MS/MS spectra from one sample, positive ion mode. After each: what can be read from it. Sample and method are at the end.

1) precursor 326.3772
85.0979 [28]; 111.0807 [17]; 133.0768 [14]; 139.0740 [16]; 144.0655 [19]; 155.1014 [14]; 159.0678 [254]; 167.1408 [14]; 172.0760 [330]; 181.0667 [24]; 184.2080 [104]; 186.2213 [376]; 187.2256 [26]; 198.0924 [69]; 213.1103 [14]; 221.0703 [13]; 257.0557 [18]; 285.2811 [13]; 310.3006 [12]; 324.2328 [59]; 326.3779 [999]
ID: Ion formula C22H48N+; adduct and structure open. A better scan would help confirm this. Eluted at 435 s.

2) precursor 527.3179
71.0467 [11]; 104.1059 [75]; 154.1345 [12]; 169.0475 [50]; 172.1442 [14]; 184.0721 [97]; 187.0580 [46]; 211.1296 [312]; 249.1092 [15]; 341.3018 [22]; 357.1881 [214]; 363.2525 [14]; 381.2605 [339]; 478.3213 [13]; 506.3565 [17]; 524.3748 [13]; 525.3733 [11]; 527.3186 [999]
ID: Likely Rha-C10-C10, CCCCCCCC(CC(=O)O)OC(=O)CC(CCCCCCC)OC1OC(C)C(O)C(O)C1O or a close isomer (C26H48O9, [M+Na]+). Likely class: Fatty Acyls. (p = 0.77). Eluted at 438 s.
Peak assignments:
- 184.0721: C9H12O4+•
- 187.0580: C6H12NaO5+
- 211.1296: C10H20NaO3+
- 249.1092: C12H18NaO4+
- 341.3018: C21H41O3+ (loss of C5H7NaO6)
- 381.2605: C20H38NaO5+ (loss of C6H10O4)
- 527.3186: C26H48NaO9+ precursor
Chance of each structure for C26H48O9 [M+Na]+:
- Rha-C10-C10, CCCCCCCC(CC(=O)O)OC(=O)CC(CCCCCCC)OC1OC(C)C(O)C(O)C1O 77%
- something else 23%

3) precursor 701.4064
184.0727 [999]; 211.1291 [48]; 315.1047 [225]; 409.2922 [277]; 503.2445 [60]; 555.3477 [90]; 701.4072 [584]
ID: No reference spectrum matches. Ranked ion formulas (unconfirmed): C34H62NaO13+ (score 0.18, explains 86%). Eluted at 448 s.

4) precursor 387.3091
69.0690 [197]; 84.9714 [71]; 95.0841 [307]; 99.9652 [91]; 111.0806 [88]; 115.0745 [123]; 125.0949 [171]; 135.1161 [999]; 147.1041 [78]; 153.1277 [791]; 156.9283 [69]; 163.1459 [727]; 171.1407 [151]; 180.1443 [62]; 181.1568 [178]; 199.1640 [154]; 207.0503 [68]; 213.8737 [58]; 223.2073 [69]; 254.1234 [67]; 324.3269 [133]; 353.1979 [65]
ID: Best ion formula, uncertain: C22H43O5+. Likely class: Fatty Acyls. (p = 0.65). Eluted at 448 s.
Peak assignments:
- 69.0690: C5H9+
- 95.0841: C7H11+
- 111.0806: C7H11O+
- 115.0745: C6H11O2+
- 125.0949: C8H13O+
- 135.1161: C10H15+
- 153.1277: C10H17O+
- 181.1568: C12H21O+
Chance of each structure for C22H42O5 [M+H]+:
- 3-(10-hydroxydecanoyloxy)dodecanoic acid, CCCCCCCCCC(CC(=O)O)OC(=O)CCCCCCCCCO 39%
- something else 61%

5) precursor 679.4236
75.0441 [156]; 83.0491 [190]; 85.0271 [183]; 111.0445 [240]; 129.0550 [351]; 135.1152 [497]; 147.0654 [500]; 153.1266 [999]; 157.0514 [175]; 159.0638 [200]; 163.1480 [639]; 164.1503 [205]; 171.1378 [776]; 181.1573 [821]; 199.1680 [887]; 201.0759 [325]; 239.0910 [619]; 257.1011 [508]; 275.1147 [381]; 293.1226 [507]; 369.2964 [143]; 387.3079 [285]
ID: Tentatively CCCCCCCCCC(CC(=O)OC(CCCCCCC)CC(=O)O)OC1OC(C)C(O)C(O)C1OC1OC(C)C(O)C(O)C1O or a related isomer (C34H62O13, [M+H]+). Likely class: Fatty Acyls. (p = 0.52). Eluted at 448 s.
Peak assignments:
- 75.0441: C3H7O2+
- 83.0491: C5H7O+
- 85.0271: C4H5O2+
- 111.0445: C6H7O2+
- 129.0550: C6H9O3+
- 135.1152: C10H15+
- 147.0654: C6H11O4+
- 153.1266: C10H17O+
- 159.0638: C7H11O4+
- 163.1480: C12H19+
- 171.1378: C10H19O2+
- 181.1573: C12H21O+
- 199.1680: C12H23O2+
- 201.0759: C9H13O5+
- 239.0910: C12H15O5+
- 257.1011: C12H17O6+
- 293.1226: C12H21O8+
- 369.2964: C22H41O4+
- 387.3079: C22H43O5+
Chance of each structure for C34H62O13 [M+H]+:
- CCCCCCCCCC(CC(=O)OC(CCCCCCC)CC(=O)O)OC1OC(C)C(O)C(O)C1OC1OC(C)C(O)C(O)C1O 18%
- CCCCCCCCCC(CC(=O)O)OC(=O)CC(CCCCCCC)OC1OC(C)C(O)C(O)C1OC1OC(C)C(O)C(O)C1O 14%
- something else 68%

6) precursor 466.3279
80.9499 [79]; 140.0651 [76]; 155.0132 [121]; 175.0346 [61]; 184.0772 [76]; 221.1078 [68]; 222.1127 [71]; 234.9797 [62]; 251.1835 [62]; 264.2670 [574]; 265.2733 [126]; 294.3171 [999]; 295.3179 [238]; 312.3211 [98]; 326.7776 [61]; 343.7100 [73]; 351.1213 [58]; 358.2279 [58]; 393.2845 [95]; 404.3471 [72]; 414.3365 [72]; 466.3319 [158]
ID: Ion formula C23H49NO6P+; adduct and structure open. Eluted at 452 s.

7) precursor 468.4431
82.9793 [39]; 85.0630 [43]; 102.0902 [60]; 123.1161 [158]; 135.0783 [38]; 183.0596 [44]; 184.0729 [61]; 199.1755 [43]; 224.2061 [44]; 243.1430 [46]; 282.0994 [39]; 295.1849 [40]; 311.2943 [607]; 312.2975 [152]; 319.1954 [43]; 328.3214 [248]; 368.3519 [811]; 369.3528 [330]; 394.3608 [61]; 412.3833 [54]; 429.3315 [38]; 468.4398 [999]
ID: Tentatively CCCCCCCCCCCCCCCCCC(=O)OCCN1C(C)(C)CC(O)CC1(C)C or a related isomer (C29H57NO3, [M+H]+). A better scan would help confirm this. (p = 0.66). Eluted at 463 s.
Peak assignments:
- 102.0902: C5H12NO+
- 123.1161: C9H15+
- 311.2943: C20H39O2+ (loss of C9H19NO)
- 328.3214: C20H42NO2+ (loss of C9H16O)
- 368.3519: C23H46NO2+ (loss of C6H12O)
- 468.4398: C29H58NO3+ precursor
Chance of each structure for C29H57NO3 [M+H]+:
- CCCCCCCCCCCCCCCCCC(=O)OCCN1C(C)(C)CC(O)CC1(C)C 66%
- something else 34%

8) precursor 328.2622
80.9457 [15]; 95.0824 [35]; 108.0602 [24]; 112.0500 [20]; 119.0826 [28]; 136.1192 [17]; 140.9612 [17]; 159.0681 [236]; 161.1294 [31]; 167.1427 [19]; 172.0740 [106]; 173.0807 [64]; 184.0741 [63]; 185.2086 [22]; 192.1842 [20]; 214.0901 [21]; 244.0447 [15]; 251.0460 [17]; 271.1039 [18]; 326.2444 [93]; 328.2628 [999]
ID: C22H34NO+; most likely C22H33NO as [M+H]+. No structure assigned. (p = 0.77). Eluted at 474 s.
Peak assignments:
- 159.0681: C10H9NO+•
- 167.1427: C11H19O+ (loss of C11H15N)
- 172.0740: C11H10NO+ (loss of C11H24)
- 328.2628: C22H34NO+ precursor
Chance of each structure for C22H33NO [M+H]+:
- 2-Tridecyl-1H-quinolin-4-one, CCCCCCCCCCCCCc1cc(=O)c2ccccc2[nH]1 29%
- something else 71%

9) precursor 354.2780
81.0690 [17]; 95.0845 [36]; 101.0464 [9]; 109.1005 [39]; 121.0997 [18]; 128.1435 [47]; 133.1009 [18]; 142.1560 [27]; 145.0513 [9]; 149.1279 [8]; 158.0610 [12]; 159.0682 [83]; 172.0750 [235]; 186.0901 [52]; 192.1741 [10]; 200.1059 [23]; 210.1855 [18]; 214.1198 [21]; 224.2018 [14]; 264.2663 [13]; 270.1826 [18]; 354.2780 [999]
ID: C24H36NO+; most likely C24H35NO as [M+H]+. No structure assigned. A better scan would help confirm this. (p = 0.77). Eluted at 485 s.
Peak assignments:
- 81.0690: C6H9+
- 95.0845: C7H11+
- 109.1005: C8H13+
- 121.0997: C9H13+
- 128.1435: C8H18N+
- 133.1009: C10H13+
- 159.0682: C10H9NO+•
- 172.0750: C11H10NO+ (loss of C13H26)
- 186.0901: C12H12NO+ (loss of C12H24)
- 192.1741: C13H22N+ (loss of C11H14O)
- 200.1059: C13H14NO+ (loss of C11H22)
- 210.1855: C13H24NO+ (loss of C11H12)
- 270.1826: C18H24NO+ (loss of C6H12)
- 354.2780: C24H36NO+ precursor

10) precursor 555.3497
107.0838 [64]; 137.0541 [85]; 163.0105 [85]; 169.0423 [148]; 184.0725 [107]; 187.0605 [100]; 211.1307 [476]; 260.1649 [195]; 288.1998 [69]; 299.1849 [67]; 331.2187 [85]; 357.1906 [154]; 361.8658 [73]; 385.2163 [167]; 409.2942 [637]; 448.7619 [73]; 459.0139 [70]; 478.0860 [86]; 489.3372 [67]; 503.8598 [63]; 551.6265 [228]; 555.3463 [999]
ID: Tentatively CCCCCCCCCC(CC(=O)O)OC(=O)CC(CCCCCCC)OC1OC(C)C(O)C(O)C1O or a related isomer (C28H52O9, [M+Na]+). Likely class: Fatty Acyls. A better scan would help confirm this. (p = 0.51). Eluted at 490 s.
Peak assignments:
- 184.0725: C9H12O4+•
- 187.0605: C8H11O5+
- 299.1849: C16H27O5+
- 357.1906: C18H29O7+ (loss of C10H23NaO2)
- 385.2163: C18H34NaO7+ (loss of C10H18O2)
- 409.2942: C24H41O5+ (loss of C4H11NaO4)
- 555.3463: C28H52NaO9+ precursor
Chance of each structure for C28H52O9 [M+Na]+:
- CCCCCCCCCC(CC(=O)O)OC(=O)CC(CCCCCCC)OC1OC(C)C(O)C(O)C1O 36%
- CCCCCCCCCC(CC(=O)OC(CCCCCCC)CC(=O)O)OC1OC(C)C(O)C(O)C1O 13%
- something else 51%

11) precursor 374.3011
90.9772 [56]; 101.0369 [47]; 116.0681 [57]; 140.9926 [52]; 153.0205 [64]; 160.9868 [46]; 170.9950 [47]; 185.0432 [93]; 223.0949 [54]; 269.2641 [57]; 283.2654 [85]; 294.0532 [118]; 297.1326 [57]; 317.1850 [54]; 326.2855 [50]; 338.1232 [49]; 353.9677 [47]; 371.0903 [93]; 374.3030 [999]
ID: Best ion formula, uncertain: C22H41NNaO2+. Another ion of the same compound would help confirm this. Eluted at 491 s.

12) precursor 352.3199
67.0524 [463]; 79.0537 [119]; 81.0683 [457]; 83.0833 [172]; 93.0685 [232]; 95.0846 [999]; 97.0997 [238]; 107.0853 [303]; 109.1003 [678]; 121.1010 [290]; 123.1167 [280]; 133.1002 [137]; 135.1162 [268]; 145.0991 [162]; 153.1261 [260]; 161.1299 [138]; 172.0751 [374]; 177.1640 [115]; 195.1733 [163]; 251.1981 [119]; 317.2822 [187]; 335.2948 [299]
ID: Tentatively the lipid FA 22:3 (C22H38O2, [M+NH4]+). (p = 0.54). Eluted at 494 s.
Peak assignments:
- 79.0537: C6H7+
- 93.0685: C7H9+
- 95.0846: C7H11+
- 97.0997: C7H13+
- 107.0853: C8H11+
- 109.1003: C8H13+
- 121.1010: C9H13+
- 123.1167: C9H15+
- 133.1002: C10H13+
- 135.1162: C10H15+
- 153.1261: C10H17O+ (loss of C12H25NO)
- 177.1640: C13H21+ (loss of C9H21NO2)
- 195.1733: C13H23O+ (loss of C9H19NO)
- 251.1981: C16H27O2+ (loss of C6H15N)
- 317.2822: C22H37O+ (loss of H2O + NH3)
- 335.2948: C22H39O2+ (loss of NH3)

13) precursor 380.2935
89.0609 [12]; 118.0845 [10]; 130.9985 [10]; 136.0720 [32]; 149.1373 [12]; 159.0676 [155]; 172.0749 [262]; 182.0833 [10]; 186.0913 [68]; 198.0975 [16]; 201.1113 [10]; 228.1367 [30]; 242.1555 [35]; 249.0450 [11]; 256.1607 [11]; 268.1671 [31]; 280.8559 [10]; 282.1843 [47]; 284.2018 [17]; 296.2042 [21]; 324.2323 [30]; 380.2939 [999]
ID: Best ion formula, uncertain: C26H38NO+. (p = 0.61). Eluted at 501 s.
Peak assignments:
- 159.0676: C10H9NO+•
- 172.0749: C11H10NO+
- 186.0913: C12H12NO+ (loss of C14H26)
- 228.1367: C15H18NO+ (loss of C11H20)
- 268.1671: C18H22NO+ (loss of C8H16)
- 282.1843: C19H24NO+ (loss of C7H14)
- 324.2323: C22H30NO+ (loss of C4H8)
- 380.2939: C26H38NO+ precursor
Chance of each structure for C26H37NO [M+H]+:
- CCCCCC=CCC=CCCCCCCCc1cc(=O)c2ccccc2[nH]1 (in silico) 19%
- something else 81%

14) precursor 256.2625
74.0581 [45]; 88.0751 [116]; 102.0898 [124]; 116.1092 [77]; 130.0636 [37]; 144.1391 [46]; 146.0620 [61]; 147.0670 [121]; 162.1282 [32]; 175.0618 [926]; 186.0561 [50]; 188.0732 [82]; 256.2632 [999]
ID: Ion formula C16H34NO+; adduct and structure open. A better scan would help confirm this. Some main peaks are unassigned, so the spectrum may be mixed. Eluted at 502 s.

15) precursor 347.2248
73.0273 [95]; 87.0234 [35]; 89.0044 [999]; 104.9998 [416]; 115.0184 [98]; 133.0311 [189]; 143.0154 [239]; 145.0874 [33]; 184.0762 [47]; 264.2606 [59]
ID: Tentatively 3-(3-dodecoxy-3-oxopropyl)sulfanylpropanoic acid, CCCCCCCCCCCCOC(=O)CCSCCC(=O)O or a related isomer (C18H34O4S, [M+H]+). (p = 0.56). Eluted at 503 s.
Peak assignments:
- 73.0273: C3H5O2+
- 89.0044: C3H5OS+
- 104.9998: C3H5O2S+
- 133.0311: C5H9O2S+
- 143.0154: C6H7O2S+
Chance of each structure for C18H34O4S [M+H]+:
- 3-(3-dodecoxy-3-oxopropyl)sulfanylpropanoic acid, CCCCCCCCCCCCOC(=O)CCSCCC(=O)O 56%
- something else 44%

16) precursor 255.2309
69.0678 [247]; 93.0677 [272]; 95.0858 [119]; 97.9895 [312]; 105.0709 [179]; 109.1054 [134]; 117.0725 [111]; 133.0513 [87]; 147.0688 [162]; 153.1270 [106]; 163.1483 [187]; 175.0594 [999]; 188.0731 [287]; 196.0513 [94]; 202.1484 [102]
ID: C16H31O2+; most likely C16H30O2 as [M+H]+. No structure assigned. Some main peaks are unassigned, so the spectrum may be mixed. Eluted at 507 s.

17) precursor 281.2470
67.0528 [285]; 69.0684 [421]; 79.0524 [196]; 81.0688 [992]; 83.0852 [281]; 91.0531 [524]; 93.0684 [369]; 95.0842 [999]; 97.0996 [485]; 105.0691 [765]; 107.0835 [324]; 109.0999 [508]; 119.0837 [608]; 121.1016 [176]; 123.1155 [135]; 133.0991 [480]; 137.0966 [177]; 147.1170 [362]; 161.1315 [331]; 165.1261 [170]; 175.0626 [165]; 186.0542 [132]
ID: Tentatively the lipid FA 18:2 (C18H32O2, [M+H]+). A better scan would help confirm this. (p = 0.54). Eluted at 521 s.
Peak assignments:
- 81.0688: C6H9+
- 83.0852: C6H11+ (loss of C12H22O2)
- 91.0531: C7H7+ (loss of C11H26O2)
- 95.0842: C7H11+ (loss of C11H22O2)
- 105.0691: C8H9+ (loss of C10H24O2)
- 109.0999: C8H13+ (loss of C10H20O2)
- 121.1016: C9H13+ (loss of C9H20O2)
- 123.1155: C9H15+ (loss of C9H18O2)
- 147.1170: C11H15+ (loss of C7H18O2)
- 165.1261: C11H17O+ (loss of C7H16O)

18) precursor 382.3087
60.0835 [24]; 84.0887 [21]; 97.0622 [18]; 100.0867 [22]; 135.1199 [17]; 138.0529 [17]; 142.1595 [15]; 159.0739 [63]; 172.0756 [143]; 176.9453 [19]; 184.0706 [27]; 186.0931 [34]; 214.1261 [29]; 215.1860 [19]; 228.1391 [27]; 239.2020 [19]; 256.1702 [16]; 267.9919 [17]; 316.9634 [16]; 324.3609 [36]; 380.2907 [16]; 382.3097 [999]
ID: Best ion formula, uncertain: C26H40NO+. Eluted at 541 s.

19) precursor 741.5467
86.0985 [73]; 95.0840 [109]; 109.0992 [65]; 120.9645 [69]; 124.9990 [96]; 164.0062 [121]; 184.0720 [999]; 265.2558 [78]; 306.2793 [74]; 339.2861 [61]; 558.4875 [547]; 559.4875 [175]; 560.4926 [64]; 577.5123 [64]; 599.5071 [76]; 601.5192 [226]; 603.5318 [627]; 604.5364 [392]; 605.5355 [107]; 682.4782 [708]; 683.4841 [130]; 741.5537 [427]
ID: Best ion formula, uncertain: C39H79N2NaO7P+. A better scan would help confirm this. (p = 0.74). Eluted at 541 s.
Peak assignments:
- 306.2793: C20H36NO+
- 682.4782: C36H70NNaO7P+ (loss of C3H9N)
- 741.5537: C39H79N2NaO7P+ precursor

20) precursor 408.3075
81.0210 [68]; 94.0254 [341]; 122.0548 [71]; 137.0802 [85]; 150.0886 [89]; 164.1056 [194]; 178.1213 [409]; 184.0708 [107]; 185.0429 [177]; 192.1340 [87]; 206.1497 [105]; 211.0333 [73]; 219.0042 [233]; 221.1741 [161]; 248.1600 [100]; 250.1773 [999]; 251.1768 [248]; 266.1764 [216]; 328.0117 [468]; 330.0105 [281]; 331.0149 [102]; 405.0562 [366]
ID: C22H43NNaO4+; most likely C22H43NO4 as [M+Na]+. No structure assigned. A better scan would help confirm this. (p = 0.71). Eluted at 542 s.
Peak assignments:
- 94.0254: C3H5NNaO+
- 137.0802: C5H13O4+
- 150.0886: C7H13NNaO+
- 164.1056: C10H14NO+
- 178.1213: C11H16NO+
- 192.1340: C10H19NNaO+
- 206.1497: C11H21NNaO+
- 221.1741: C11H25O4+ (loss of C11H18NNa)
- 248.1600: C13H23NNaO2+ (loss of C9H20O2)
- 250.1773: C13H25NNaO2+ (loss of C9H18O2)

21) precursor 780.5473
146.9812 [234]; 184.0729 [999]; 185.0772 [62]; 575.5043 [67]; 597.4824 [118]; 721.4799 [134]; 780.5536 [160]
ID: Best ion formula, uncertain: C42H80NNaO8P+. Likely class: Glycerophospholipids. (p = 0.62). Eluted at 542 s.
Peak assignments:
- 146.9812: C2H5NaO4P+
- 780.5536: C42H80NNaO8P+ precursor

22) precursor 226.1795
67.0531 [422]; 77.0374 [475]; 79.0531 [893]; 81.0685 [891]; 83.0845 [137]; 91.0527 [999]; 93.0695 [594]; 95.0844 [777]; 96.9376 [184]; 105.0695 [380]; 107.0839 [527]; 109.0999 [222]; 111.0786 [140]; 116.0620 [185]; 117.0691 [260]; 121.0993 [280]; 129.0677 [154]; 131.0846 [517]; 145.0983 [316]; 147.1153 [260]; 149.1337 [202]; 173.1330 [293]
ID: Ion formula C13H24NO2+; adduct and structure open. (p = 0.99). Eluted at 543 s.
Peak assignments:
- 67.0531: C5H7+ (loss of C8H17NO2)
- 77.0374: C6H5+ (loss of C7H19NO2)
- 79.0531: C6H7+ (loss of C7H17NO2)
- 81.0685: C6H9+ (loss of C7H15NO2)
- 83.0845: C6H11+ (loss of C7H13NO2)
- 93.0695: C7H9+ (loss of C6H15NO2)
- 95.0844: C7H11+ (loss of C6H13NO2)
- 105.0695: C8H9+ (loss of C5H15NO2)
- 109.0999: C8H13+ (loss of C5H11NO2)
- 116.0620: C9H8+•
- 117.0691: C9H9+ (loss of C4H15NO2)
- 131.0846: C10H11+ (loss of C3H13NO2)
- 147.1153: C11H15+ (loss of C2H9NO2)

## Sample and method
Species: Pseudomonas aeruginosa
Acquired on: impact
Study design: Pseudomonas aeruginosa PAO1 was grown statically for 72 h in synthetic cystic fibrosis sputum medium (SCFM1) with or without 0.5% porcine gastric mucin. The study asks how mucin changes secondary metabolite production, including siderophores. Uninoculated medium controls and standard mixes were also run.
Preparation in this study: Cultures extracted with 1:1 ethyl acetate/methanol, dried, resuspended in methanol with glycocholic acid, diluted 10-fold. Bruker Maxis II qTOF, Agilent UPLC, Kinetex C18, 9 min water-acetonitrile gradient with 0.1% formic acid, positive mode data-dependent MS/MS.
Time: 72 h
Strain: PAO1
Medium: SCFM1 with 0.5% porcine gastric mucin
Study: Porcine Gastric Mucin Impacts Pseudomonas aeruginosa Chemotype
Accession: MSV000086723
